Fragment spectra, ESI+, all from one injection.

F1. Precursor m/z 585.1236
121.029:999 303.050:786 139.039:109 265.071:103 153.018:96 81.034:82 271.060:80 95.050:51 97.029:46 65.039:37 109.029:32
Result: [M+H]+ of C28H24O14; a weak lead is quercetin 3-(6''-p-hydroxybenzoylgalactoside), O=C(OCC1OC(Oc2c(-c3ccc(O)c(O)c3)oc3cc(O)cc(O)c3c2=O)C(O)C(O)C1O)c1ccc(O)cc1 or something close to it. Class: Flavonoids. Estimated probability 0.51. Collision energy 27.5.
Candidates for C28H24O14 [M+H]+, with the chance of each: quercetin 3-(6''-p-hydroxybenzoylgalactoside), O=C(OCC1OC(Oc2c(-c3ccc(O)c(O)c3)oc3cc(O)cc(O)c3c2=O)C(O)C(O)C1O)c1ccc(O)cc1 (0.35); none of these (0.65)
Peak formulas, by exact mass: 303.050 C15H11O7+; 271.060 C15H11O5+; 265.071 C13H13O6+; 153.018 C7H5O4+; 139.039 C7H7O3+; 121.029 C7H5O2+; 97.029 C5H5O2+; 95.050 C6H7O+; 81.034 C5H5O+

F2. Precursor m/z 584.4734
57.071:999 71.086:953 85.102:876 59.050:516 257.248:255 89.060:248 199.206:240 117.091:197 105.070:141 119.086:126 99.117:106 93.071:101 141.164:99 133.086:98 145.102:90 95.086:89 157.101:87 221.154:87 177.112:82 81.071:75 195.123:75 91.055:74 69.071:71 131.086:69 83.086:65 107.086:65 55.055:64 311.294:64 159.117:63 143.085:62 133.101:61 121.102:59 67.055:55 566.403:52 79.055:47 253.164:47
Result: Likely formula C30H62O9 ([M+NH4]+, ion C30H66NO9+). Class: Organooxygen compounds. Estimated probability 0.89. Collision energy 27.5.
Candidates for C30H62O9 [M+NH4]+, with the chance of each: CCCCCCCCCCOCC(C)OCC(C)OCC(C)OCC(C)OCCOCCOCCOCCO (in silico) (0.22); none of these (0.78)
Peak formulas, by exact mass: 311.294 C20H39O2+; 257.248 C16H33O2+; 253.164 C11H25O6+; 221.154 C14H21O2+; 199.206 C13H27O+; 195.123 C8H19O5+; 177.112 C8H17O4+; 159.117 C12H15+; 157.101 C12H13+; 145.102 C11H13+; 143.085 C11H11+; 141.164 C10H21+; 133.101 C10H13+; 133.086 C6H13O3+; 131.086 C10H11+; 121.102 C9H13+; 119.086 C9H11+; 117.091 C6H13O2+; 107.086 C8H11+; 105.070 C8H9+; 99.117 C7H15+; 95.086 C7H11+; 93.071 C7H9+; 91.055 C7H7+; 89.060 C4H9O2+; 85.102 C6H13+; 83.086 C6H11+; 81.071 C6H9+; 79.055 C6H7+; 71.086 C5H11+; 69.071 C5H9+; 67.055 C5H7+; 59.050 C3H7O+; 57.071 C4H9+; 55.055 C4H7+

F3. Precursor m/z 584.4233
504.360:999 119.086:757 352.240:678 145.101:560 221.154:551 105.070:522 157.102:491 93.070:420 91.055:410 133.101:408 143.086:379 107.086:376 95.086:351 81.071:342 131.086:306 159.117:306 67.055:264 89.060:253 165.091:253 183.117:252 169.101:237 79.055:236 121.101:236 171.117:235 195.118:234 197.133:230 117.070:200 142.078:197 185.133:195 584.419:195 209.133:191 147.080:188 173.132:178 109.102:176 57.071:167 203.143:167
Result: Low-mass fragments fit 173.132 C13H17+, 171.117 C13H15+, 169.101 C13H13+, 159.117 C12H15+, 157.102 C12H13+, 145.101 C11H13+, 143.086 C11H11+, 133.101 C10H13+, 131.086 C10H11+, 121.101 C9H13+, 119.086 C9H11+, 117.070 C9H9+, 109.102 C8H13+, 107.086 C8H11+, 105.070 C8H9+, 93.070 C7H9+, 91.055 C7H7+. Formula candidates: C37H59ClNO2+, score 0.09. Collision energy 27.5.

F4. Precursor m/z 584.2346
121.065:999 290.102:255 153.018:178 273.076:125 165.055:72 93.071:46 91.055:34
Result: Tentative composition C27H38NO13+. Estimated probability 0.79. Collision energy 27.5.
Peak formulas, by exact mass: 290.102 C15H16NO5+; 273.076 C15H13O5+; 165.055 C9H9O3+; 153.018 C7H5O4+; 121.065 C8H9O+; 93.071 C7H9+

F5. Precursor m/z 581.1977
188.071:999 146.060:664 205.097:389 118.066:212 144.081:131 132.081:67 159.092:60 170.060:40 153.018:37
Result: Formula candidates: C26H33N2O13+, score 0.69. If C26H33N2O13+: assigned ions: 205.097 C11H13N2O2+, 188.071 C11H10NO2+, 170.060 C11H8NO+, 159.092 C10H11N2+, 146.060 C9H8NO+, 144.081 C10H10N+, 132.081 C9H10N+, 118.066 C8H8N+. Collision energy 27.5.

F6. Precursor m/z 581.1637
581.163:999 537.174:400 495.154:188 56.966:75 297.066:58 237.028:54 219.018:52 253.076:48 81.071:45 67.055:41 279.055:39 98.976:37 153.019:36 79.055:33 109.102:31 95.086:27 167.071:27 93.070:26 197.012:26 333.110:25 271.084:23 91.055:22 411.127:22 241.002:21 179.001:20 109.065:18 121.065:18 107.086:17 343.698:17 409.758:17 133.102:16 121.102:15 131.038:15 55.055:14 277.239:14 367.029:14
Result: Likely formula C28H30O12 ([M+Na]+, ion C28H30NaO12+). Estimated probability 0.88. Collision energy 27.5.
Peak formulas, by exact mass: 581.163 C28H30NaO12+ precursor; 537.174 C27H30NaO10+ (CO2 lost); 411.127 C17H24NaO10+; 333.110 C19H18NaO4+; 167.071 C9H11O3+; 153.019 C7H5O4+; 133.102 C10H13+; 121.065 C8H9O+; 109.102 C8H13+; 109.065 C7H9O+; 107.086 C8H11+; 95.086 C7H11+; 93.070 C7H9+; 91.055 C7H7+; 81.071 C6H9+; 79.055 C6H7+; 67.055 C5H7+

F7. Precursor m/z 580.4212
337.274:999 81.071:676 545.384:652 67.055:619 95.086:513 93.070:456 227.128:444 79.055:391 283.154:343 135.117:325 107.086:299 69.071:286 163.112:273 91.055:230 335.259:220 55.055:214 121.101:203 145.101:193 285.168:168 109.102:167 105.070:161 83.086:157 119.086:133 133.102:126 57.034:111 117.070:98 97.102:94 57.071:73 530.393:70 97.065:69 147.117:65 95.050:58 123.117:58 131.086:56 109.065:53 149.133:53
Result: Tentative composition C33H58NO7+. Collision energy 27.5.
Peak formulas, by exact mass: 545.384 C33H53O6+ (H2O + NH3 lost); 337.274 C21H37O3+; 335.259 C21H35O3+; 283.154 C15H23O5+; 227.128 C12H19O4+; 163.112 C11H15O+; 149.133 C11H17+; 147.117 C11H15+; 145.101 C11H13+; 135.117 C10H15+; 133.102 C10H13+; 131.086 C10H11+; 123.117 C9H15+; 121.101 C9H13+; 119.086 C9H11+; 117.070 C9H9+; 109.102 C8H13+; 109.065 C7H9O+; 107.086 C8H11+; 105.070 C8H9+; 97.102 C7H13+; 97.065 C6H9O+; 95.086 C7H11+; 95.050 C6H7O+; 93.070 C7H9+; 91.055 C7H7+; 83.086 C6H11+; 81.071 C6H9+; 79.055 C6H7+; 69.071 C5H9+; 67.055 C5H7+; 57.071 C4H9+; 57.034 C3H5O+; 55.055 C4H7+

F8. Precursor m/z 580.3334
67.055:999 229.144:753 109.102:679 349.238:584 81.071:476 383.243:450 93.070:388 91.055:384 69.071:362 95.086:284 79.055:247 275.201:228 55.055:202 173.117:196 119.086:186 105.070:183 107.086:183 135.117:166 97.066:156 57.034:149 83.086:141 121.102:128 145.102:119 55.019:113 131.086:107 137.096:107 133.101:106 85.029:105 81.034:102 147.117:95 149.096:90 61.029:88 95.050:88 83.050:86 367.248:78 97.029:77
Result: Low-mass fragments fit 173.117 C9H17O3+, 149.096 C10H13O+, 147.117 C11H15+, 145.102 C11H13+, 137.096 C9H13O+, 135.117 C10H15+, 133.101 C10H13+, 131.086 C10H11+, 121.102 C9H13+, 119.086 C9H11+, 109.102 C8H13+, 107.086 C8H11+, 105.070 C8H9+, 97.029 C5H5O2+, 95.086 C7H11+, 95.050 C6H7O+, 93.070 C7H9+, 85.029 C4H5O2+, 83.086 C6H11+, 83.050 C5H7O+, 81.034 C5H5O+. Collision energy 27.5.

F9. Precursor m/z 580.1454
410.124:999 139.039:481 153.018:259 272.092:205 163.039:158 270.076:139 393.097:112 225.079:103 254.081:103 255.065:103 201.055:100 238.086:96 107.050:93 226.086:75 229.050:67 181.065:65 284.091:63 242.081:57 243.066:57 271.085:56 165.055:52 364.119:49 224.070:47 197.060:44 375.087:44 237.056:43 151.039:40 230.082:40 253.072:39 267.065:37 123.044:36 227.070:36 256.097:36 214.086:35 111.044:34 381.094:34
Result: Tentative composition C29H26NO12+. Estimated probability 0.59. Collision energy 27.5.
Peak formulas, by exact mass: 410.124 C22H20NO7+; 393.097 C22H17O7+; 375.087 C22H15O6+; 364.119 C21H18NO5+; 284.091 C16H14NO4+; 272.092 C15H14NO4+; 270.076 C15H12NO4+; 255.065 C15H11O4+; 254.081 C15H12NO3+; 243.066 C14H11O4+; 242.081 C14H12NO3+; 238.086 C15H12NO2+; 237.056 C15H9O3+; 230.082 C13H12NO3+; 229.050 C13H9O4+; 226.086 C14H12NO2+; 225.079 C14H11NO2+•; 224.070 C14H10NO2+; 201.055 C12H9O3+; 197.060 C13H9O2+; 181.065 C13H9O+; 165.055 C9H9O3+; 163.039 C9H7O3+; 153.018 C7H5O4+; 151.039 C8H7O3+; 139.039 C7H7O3+; 107.050 C7H7O+

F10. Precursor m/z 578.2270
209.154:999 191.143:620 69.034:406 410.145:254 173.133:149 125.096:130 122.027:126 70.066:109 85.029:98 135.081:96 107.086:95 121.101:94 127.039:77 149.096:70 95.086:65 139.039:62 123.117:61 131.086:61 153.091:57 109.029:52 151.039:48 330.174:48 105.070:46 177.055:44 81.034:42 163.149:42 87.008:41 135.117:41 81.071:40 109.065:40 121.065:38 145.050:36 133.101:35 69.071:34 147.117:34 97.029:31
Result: Low-mass fragments fit 173.133 C13H17+, 153.091 C9H13O2+, 149.096 C10H13O+, 139.039 C7H7O3+, 135.081 C9H11O+, 131.086 C10H11+, 127.039 C6H7O3+, 125.096 C8H13O+, 123.117 C9H15+, 121.101 C9H13+, 109.029 C6H5O2+, 107.086 C8H11+, 95.086 C7H11+. Collision energy 27.5.

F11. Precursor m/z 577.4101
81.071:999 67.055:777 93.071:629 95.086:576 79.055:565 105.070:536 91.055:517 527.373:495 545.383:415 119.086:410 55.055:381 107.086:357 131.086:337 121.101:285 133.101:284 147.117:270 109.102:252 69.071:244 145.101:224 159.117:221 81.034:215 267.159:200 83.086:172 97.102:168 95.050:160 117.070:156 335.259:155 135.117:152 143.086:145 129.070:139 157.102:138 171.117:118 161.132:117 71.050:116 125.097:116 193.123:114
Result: Likely formula C34H56O7 ([M+H]+, ion C34H57O7+). Estimated probability 0.76. Collision energy 27.5.
Peak formulas, by exact mass: 545.383 C33H53O6+ (CH4O lost); 527.373 C33H51O5+ (CH6O2 lost); 335.259 C21H35O3+; 267.159 C15H23O4+; 193.123 C12H17O2+; 171.117 C13H15+; 161.132 C12H17+; 159.117 C12H15+; 157.102 C12H13+; 147.117 C11H15+; 145.101 C11H13+; 143.086 C11H11+; 135.117 C10H15+; 133.101 C10H13+; 131.086 C10H11+; 129.070 C10H9+; 125.097 C8H13O+; 121.101 C9H13+; 119.086 C9H11+; 117.070 C9H9+; 109.102 C8H13+; 107.086 C8H11+; 105.070 C8H9+; 97.102 C7H13+; 95.086 C7H11+; 95.050 C6H7O+; 93.071 C7H9+; 91.055 C7H7+; 83.086 C6H11+; 81.071 C6H9+; 81.034 C5H5O+; 79.055 C6H7+; 71.050 C4H7O+; 69.071 C5H9+; 67.055 C5H7+; 55.055 C4H7+

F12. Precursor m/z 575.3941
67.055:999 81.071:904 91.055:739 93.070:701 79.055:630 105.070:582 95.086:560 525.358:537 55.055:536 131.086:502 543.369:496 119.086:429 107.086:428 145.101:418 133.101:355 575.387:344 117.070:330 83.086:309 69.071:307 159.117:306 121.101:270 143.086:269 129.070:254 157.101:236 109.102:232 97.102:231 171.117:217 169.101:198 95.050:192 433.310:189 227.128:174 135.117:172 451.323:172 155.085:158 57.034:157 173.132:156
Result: Likely formula C34H54O7 ([M+H]+, ion C34H55O7+). Estimated probability 0.76. Collision energy 27.5.
Peak formulas, by exact mass: 543.369 C33H51O6+ (CH4O lost); 525.358 C33H49O5+ (CH6O2 lost); 227.128 C12H19O4+; 173.132 C13H17+; 171.117 C13H15+; 169.101 C13H13+; 159.117 C12H15+; 157.101 C12H13+; 155.085 C12H11+; 145.101 C11H13+; 143.086 C11H11+; 135.117 C10H15+; 133.101 C10H13+; 131.086 C10H11+; 129.070 C10H9+; 121.101 C9H13+; 119.086 C9H11+; 117.070 C9H9+; 109.102 C8H13+; 107.086 C8H11+; 105.070 C8H9+; 97.102 C7H13+; 95.086 C7H11+; 95.050 C6H7O+; 93.070 C7H9+; 91.055 C7H7+; 83.086 C6H11+; 81.071 C6H9+; 79.055 C6H7+; 69.071 C5H9+; 67.055 C5H7+; 57.034 C3H5O+; 55.055 C4H7+

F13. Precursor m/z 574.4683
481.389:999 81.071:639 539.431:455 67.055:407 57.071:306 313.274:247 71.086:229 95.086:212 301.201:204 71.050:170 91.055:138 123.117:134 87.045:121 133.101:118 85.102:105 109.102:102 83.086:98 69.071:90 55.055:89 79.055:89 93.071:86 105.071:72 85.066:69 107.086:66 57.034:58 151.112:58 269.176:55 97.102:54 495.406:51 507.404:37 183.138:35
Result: Tentative composition C32H64NO7+. Collision energy 27.5.
Peak formulas, by exact mass: 539.431 C32H59O6+ (H2O + NH3 lost); 495.406 C30H55O5+ (C2H9NO2 lost); 481.389 C29H53O5+ (C3H11NO2 lost); 313.274 C19H37O3+; 301.201 C16H29O5+; 151.112 C10H15O+; 133.101 C10H13+; 123.117 C9H15+; 109.102 C8H13+; 107.086 C8H11+; 105.071 C8H9+; 97.102 C7H13+; 95.086 C7H11+; 93.071 C7H9+; 91.055 C7H7+; 87.045 C4H7O2+; 85.102 C6H13+; 85.066 C5H9O+; 83.086 C6H11+; 81.071 C6H9+; 79.055 C6H7+; 71.086 C5H11+; 71.050 C4H7O+; 69.071 C5H9+; 67.055 C5H7+; 57.071 C4H9+; 57.034 C3H5O+; 55.055 C4H7+

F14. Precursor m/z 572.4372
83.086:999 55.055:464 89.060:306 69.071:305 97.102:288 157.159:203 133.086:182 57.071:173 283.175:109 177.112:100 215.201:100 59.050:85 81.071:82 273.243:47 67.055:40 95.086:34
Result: Likely formula C28H58O10 ([M+NH4]+, ion C28H62NO10+). Estimated probability 0.74. Collision energy 27.5.
Candidates for C28H58O10 [M+NH4]+, with the chance of each: CCCCCCCCCCOCCOCCOCCOCCOCCOCCOCCOCCOCCO (0.38); CCCCCOCCOCCOCCOCCOCCOCCOCCOCCOCCOCCCCC (0.04); none of these (0.58)
Peak formulas, by exact mass: 283.175 C12H27O7+; 273.243 C16H33O3+; 215.201 C13H27O2+; 177.112 C8H17O4+; 157.159 C10H21O+; 133.086 C6H13O3+; 97.102 C7H13+; 89.060 C4H9O2+; 83.086 C6H11+; 81.071 C6H9+; 69.071 C5H9+; 67.055 C5H7+; 59.050 C3H7O+; 57.071 C4H9+; 55.055 C4H7+

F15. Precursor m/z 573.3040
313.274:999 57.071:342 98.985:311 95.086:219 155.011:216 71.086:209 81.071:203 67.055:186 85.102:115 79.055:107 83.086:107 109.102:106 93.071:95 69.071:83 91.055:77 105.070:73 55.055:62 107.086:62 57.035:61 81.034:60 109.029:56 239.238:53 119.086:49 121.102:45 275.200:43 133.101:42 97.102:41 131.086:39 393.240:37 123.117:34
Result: Probably LPI 16:0, C25H49O12P, as [M+H]+. Estimated probability 0.77. Collision energy 27.5.
Peak formulas, by exact mass: 313.274 C19H37O3+; 275.200 C18H27O2+; 239.238 C16H31O+; 155.011 C3H8O5P+; 133.101 C10H13+; 121.102 C9H13+; 119.086 C9H11+; 109.102 C8H13+; 109.029 C6H5O2+; 107.086 C8H11+; 105.070 C8H9+; 98.985 H4O4P+; 97.102 C7H13+; 95.086 C7H11+; 93.071 C7H9+; 91.055 C7H7+; 85.102 C6H13+; 83.086 C6H11+; 81.071 C6H9+; 81.034 C5H5O+; 79.055 C6H7+; 71.086 C5H11+; 69.071 C5H9+; 67.055 C5H7+; 57.071 C4H9+; 57.035 C3H5O+; 55.055 C4H7+

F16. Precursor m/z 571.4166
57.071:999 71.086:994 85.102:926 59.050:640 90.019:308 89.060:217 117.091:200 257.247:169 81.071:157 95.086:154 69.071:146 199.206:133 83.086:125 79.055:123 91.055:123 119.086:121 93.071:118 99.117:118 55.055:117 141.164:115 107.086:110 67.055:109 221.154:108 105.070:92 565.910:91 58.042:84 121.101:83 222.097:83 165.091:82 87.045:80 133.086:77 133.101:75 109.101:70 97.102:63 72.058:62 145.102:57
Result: Tentative composition C30H60NaO8+. This spectrum alone may not be enough to confirm it. Estimated probability 0.62. Collision energy 27.5.
Candidates for C30H60O8 [M+Na]+, with the chance of each: CCCCCCCCCCCCCCCCCC(=O)OCCOCCOCCOCCOCCOCCO (0.10); none of these (0.90)
Peak formulas, by exact mass: 257.247 C16H33O2+; 221.154 C14H21O2+; 199.206 C13H27O+; 165.091 C10H13O2+; 145.102 C11H13+; 141.164 C10H21+; 133.101 C10H13+; 121.101 C9H13+; 119.086 C9H11+; 117.091 C6H13O2+; 109.101 C8H13+; 107.086 C8H11+; 105.070 C8H9+; 99.117 C7H15+; 97.102 C7H13+; 95.086 C7H11+; 93.071 C7H9+; 91.055 C7H7+; 87.045 C4H7O2+; 85.102 C6H13+; 83.086 C6H11+; 81.071 C6H9+; 79.055 C6H7+; 71.086 C5H11+; 69.071 C5H9+; 67.055 C5H7+; 59.050 C3H7O+; 57.071 C4H9+; 55.055 C4H7+

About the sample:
Organism listed for the study: Calliandra haematocephala
Acquired on: Q Exactive
Title: Reference metabolome of Calliandra haematocephala, several tissues, redundant spectra removed
